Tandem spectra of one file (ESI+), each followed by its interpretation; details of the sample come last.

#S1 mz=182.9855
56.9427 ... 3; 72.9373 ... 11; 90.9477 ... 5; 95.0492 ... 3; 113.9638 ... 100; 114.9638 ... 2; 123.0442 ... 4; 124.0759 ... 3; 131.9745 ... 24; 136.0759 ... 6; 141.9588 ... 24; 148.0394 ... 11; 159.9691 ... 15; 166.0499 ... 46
Likely inorganic or metal-containing ion. (p = 0.80). Observed at 0.4 min.

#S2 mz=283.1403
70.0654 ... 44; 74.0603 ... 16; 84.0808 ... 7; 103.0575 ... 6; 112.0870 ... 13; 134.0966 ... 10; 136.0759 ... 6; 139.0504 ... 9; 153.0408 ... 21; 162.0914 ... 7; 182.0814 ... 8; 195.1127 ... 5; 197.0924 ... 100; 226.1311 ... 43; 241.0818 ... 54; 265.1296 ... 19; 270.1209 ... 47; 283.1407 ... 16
Ion C12H19N4O4+, likely [M+H]+ of C12H18N4O4; structure open. Class: Carboxylic acids and derivatives. This scan alone may not settle the call. (p = 0.87). Observed at 0.4 min.
Ranked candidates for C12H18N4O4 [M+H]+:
  N=C(N)NCCCC(C(=O)O)n1c(C=O)ccc1CO (in silico), p=0.12
  NC(N)=NCCCC(N=Cc1ccc(CO)o1)C(=O)O, p=0.08
  not listed, p=0.80
Peak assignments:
  70.0654 C4H8N+
  74.0603 C3H8NO+
  84.0808 C5H10N+
  112.0870 C5H10N3+
  134.0966 C9H12N+
  136.0759 C8H10NO+
  139.0504 C6H7N2O2+
  153.0408 C5H5N4O2+
  162.0914 C10H12NO+
  182.0814 C9H12NO3+
  195.1127 C10H15N2O2+ loss of C2H4N2O2
  197.0924 C9H13N2O3+ loss of C3H6N2O
  226.1311 C11H18N2O3+•
  265.1296 C12H17N4O3+ loss of H2O
  283.1407 precursor

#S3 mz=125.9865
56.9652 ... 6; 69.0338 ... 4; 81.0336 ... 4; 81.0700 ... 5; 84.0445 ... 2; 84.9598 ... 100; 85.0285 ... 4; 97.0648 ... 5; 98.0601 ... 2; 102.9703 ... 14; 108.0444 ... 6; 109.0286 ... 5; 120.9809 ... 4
Probably not a sample metabolite as such: calcium adduct ion, CaC3H4NO2+. (p = 0.65). Observed at 0.4 min.

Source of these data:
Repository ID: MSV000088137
